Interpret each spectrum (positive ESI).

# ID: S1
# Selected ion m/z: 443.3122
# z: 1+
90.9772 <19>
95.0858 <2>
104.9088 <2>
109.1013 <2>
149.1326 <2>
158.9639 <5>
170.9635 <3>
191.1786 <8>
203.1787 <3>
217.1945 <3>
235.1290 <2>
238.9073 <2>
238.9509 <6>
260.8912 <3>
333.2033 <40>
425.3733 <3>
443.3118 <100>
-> Tentative composition C26H44NaO4+. Class: Prenol lipids. (p = 0.70). Observed at 551 s.
Annotated peaks: 95.0858 C7H11+; 109.1013 C8H13+; 149.1326 C11H17+; 217.1945 C16H25+; 333.2033 C18H30NaO4+ (C8H14 lost); 443.3118 precursor

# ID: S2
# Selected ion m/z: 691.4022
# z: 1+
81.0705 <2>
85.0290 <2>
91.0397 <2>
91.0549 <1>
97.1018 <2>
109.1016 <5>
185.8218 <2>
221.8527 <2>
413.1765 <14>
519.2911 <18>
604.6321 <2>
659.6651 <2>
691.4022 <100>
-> Tentative composition C36H60NaO11+. A better scan would help confirm this. Observed at 437 s.

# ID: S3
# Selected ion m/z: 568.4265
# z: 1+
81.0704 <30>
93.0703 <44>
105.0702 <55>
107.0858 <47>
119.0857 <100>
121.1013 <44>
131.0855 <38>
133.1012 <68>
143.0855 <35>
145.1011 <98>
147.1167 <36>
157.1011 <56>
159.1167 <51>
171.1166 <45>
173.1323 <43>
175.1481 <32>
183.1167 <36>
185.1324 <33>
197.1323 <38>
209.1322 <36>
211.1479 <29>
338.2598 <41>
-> By mass alone: 173.1323 C13H17+, 171.1166 C13H15+, 159.1167 C12H15+, 157.1011 C12H13+, 147.1167 C11H15+, 145.1011 C11H13+, 143.0855 C11H11+, 133.1012 C10H13+, 131.0855 C10H11+, 121.1013 C9H13+, 119.0857 C9H11+, 107.0858 C8H11+, 105.0702 C8H9+, 93.0703 C7H9+, 81.0704 C6H9+. Candidate ion formulas, none certain: C38H54N3O+ (100% of fragment height). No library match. Observed at 630 s.

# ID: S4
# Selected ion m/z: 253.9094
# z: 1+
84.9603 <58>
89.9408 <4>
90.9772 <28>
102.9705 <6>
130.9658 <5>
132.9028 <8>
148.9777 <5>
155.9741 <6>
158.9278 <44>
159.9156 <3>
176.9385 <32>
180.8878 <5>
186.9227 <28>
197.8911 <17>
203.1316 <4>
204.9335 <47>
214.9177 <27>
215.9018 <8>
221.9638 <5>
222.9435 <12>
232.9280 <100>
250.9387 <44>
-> Reads as inorganic or metal-containing ion. (p = 0.80). Observed at 855 s.

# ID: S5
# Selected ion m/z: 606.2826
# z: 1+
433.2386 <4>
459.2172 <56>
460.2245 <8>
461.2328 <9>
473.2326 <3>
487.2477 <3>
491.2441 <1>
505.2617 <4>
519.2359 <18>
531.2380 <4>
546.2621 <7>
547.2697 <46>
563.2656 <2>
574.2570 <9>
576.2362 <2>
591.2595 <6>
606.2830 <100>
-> Neutral losses: CH4O to 574.2570, C2H4O2 to 546.2621, C6H10O4 to 460.2245. No confident formula. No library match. Observed at 617 s.

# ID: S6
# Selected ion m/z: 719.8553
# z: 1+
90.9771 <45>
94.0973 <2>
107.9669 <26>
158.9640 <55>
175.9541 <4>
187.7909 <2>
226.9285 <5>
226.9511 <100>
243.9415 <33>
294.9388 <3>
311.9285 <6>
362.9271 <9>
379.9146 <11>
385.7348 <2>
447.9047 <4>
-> Probably not a sample metabolite as such: salt cluster ion, C9H9NO21Na11+. (p = 0.83). Observed at 730 s.

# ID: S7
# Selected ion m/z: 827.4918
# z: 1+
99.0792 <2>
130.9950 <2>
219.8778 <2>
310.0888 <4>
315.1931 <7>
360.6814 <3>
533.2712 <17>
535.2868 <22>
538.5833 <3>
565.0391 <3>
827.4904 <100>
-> Tentative composition C45H72NaO12+. (p = 0.70). Observed at 456 s.
Chance of each structure for C45H72O12 [M+Na]+: CCC=CCC1C(=O)C=CC1CCCCCCCC(=O)OCC(COC1OC(CO)C(O)C(O)C1O)OC(=O)CCCCCCCC1C=CC(=O)C1CCCCC (in silico), p=0.13; something else, p=0.87
Annotated peaks: 130.9950 C2H4NaO5+; 315.1931 C18H28NaO3+; 533.2712 C27H42NaO9+; 535.2868 C27H44NaO9+; 827.4904 precursor

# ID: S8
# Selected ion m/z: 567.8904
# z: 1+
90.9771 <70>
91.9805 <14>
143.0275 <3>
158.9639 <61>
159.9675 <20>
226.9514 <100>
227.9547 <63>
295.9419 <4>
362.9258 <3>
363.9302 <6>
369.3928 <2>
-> Reads as inorganic or metal-containing ion. (p = 0.80). Observed at 823 s.

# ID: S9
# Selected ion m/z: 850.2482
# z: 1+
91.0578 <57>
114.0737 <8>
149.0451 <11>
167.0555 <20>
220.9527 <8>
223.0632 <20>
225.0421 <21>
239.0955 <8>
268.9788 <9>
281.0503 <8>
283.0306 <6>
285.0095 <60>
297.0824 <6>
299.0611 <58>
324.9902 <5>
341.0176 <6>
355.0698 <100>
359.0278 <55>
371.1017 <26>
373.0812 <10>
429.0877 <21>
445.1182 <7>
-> Reads as siloxane background ion. (p = 0.95). Observed at 744 s.

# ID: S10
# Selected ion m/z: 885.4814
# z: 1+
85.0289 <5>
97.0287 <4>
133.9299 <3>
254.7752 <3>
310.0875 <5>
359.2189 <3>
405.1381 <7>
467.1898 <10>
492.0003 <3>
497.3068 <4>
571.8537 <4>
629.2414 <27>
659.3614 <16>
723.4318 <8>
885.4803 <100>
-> Ion C43H74NaO17+, likely [M+Na]+ of C43H74O17; structure open. This ion alone may not settle the call. (p = 0.72). Observed at 433 s.
Annotated peaks: 85.0289 C4H5O2+; 97.0287 C5H5O2+; 359.2189 C20H32NaO4+; 405.1381 C15H26NaO11+; 467.1898 C21H32NaO10+; 629.2414 C27H42NaO15+; 659.3614 C31H56NaO13+; 885.4803 precursor

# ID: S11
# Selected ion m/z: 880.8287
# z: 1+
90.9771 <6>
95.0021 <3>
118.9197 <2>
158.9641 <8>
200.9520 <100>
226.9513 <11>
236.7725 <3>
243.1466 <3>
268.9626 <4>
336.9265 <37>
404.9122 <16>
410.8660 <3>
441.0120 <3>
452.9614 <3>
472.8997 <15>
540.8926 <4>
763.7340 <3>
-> Probably not a sample metabolite as such: salt cluster ion, C11H13N2O26Na11K+. (p = 0.63). Observed at 583 s.

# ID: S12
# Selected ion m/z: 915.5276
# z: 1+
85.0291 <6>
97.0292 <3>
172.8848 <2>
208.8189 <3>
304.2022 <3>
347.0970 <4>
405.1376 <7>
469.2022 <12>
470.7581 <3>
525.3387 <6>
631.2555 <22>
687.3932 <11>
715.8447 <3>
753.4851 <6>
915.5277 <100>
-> Ion C45H80NaO17+, likely [M+Na]+ of C45H80O17; structure open. This ion alone may not settle the call. (p = 0.75). Observed at 463 s.
Annotated peaks: 85.0291 C4H5O2+; 97.0292 C5H5O2+; 347.0970 C14H19O10+; 405.1376 C15H26NaO11+; 469.2022 C30H29O5+; 687.3932 C33H60NaO13+; 915.5277 precursor

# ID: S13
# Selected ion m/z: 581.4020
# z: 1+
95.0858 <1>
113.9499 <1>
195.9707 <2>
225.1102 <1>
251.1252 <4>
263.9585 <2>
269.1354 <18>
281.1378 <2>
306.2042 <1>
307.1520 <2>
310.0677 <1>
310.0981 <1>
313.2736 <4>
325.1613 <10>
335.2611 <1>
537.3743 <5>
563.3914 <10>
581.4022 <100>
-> The ion is C31H58NaO8+. Observed at 530 s.

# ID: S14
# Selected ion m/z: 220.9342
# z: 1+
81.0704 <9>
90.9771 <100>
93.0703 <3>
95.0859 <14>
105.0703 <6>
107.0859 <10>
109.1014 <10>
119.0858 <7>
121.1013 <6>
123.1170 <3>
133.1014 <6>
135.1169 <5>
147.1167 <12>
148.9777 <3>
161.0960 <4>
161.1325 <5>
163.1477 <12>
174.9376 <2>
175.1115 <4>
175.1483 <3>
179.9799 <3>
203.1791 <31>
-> No confident formula. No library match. Observed at 894 s.

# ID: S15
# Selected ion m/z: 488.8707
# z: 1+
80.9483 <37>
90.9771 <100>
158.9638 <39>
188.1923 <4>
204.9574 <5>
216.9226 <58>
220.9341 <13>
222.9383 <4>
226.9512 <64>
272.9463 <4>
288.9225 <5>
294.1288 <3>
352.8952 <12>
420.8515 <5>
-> Reads as inorganic or metal-containing ion. (p = 0.80). Observed at 844 s.

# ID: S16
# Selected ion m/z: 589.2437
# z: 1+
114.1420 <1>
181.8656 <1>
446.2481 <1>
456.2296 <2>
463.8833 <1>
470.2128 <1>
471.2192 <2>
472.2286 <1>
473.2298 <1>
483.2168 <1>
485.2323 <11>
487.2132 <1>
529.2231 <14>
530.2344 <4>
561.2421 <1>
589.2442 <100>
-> Tentative composition C35H33N4O5+. Observed at 550 s.

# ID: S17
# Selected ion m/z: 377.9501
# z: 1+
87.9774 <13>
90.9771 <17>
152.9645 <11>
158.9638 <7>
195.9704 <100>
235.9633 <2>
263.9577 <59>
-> Reads as inorganic or metal-containing ion. (p = 0.80). Observed at 745 s.

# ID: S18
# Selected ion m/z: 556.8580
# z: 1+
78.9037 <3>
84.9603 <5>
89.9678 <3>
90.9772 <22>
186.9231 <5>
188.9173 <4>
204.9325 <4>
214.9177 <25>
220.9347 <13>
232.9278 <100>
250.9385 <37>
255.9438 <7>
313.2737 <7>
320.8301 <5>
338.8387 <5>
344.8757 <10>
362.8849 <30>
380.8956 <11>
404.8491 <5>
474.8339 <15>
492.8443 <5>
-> Reads as inorganic or metal-containing ion. (p = 0.65). Observed at 844 s.

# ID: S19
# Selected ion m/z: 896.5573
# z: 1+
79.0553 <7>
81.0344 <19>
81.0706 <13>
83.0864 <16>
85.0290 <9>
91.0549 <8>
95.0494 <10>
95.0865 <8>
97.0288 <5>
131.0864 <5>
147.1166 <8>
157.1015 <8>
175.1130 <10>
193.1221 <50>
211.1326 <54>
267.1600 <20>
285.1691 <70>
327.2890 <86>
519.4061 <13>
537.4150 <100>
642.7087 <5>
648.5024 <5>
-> Tentative composition C44H82NO17+. Observed at 431 s.
Annotated peaks: 79.0553 C6H7+; 81.0344 C5H5O+; 81.0706 C6H9+; 83.0864 C6H11+; 85.0290 C4H5O2+; 91.0549 C7H7+; 95.0494 C6H7O+; 95.0865 C7H11+; 97.0288 C5H5O2+; 131.0864 C10H11+; 147.1166 C11H15+; 157.1015 C12H13+; 175.1130 C12H15O+; 193.1221 C12H17O2+; 211.1326 C12H19O3+; 267.1600 C15H23O4+; 327.2890 C20H39O3+; 519.4061 C32H55O5+; 537.4150 C32H57O6+

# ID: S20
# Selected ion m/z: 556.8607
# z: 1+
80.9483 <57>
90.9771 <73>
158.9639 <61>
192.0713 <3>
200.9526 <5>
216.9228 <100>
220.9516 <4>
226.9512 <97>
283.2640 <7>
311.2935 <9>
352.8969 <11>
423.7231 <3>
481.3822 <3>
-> Reads as inorganic or metal-containing ion. (p = 0.80). Observed at 599 s.

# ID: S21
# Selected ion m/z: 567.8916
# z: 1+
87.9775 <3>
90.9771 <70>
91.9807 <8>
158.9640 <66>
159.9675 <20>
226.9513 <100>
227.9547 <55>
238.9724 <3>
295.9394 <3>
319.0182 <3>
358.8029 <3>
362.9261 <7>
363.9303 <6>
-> Reads as inorganic or metal-containing ion. (p = 0.80). Observed at 770 s.

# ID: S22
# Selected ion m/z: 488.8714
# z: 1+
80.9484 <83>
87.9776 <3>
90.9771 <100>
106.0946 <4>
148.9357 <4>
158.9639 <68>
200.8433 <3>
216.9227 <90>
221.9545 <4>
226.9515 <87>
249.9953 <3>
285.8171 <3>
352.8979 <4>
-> Reads as inorganic or metal-containing ion. (p = 0.80). Observed at 640 s.

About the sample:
Source: Stachytarpheta cayennensis
MS platform: Q Exactive
Preparation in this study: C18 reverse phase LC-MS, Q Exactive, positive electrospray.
Run details: extract: methanol-water (4:1); method: C18 reverse phase, positive mode, Q Exactive; material: plant; latitude and longitude as deposited: 21.63 N, 158.04 W
Title: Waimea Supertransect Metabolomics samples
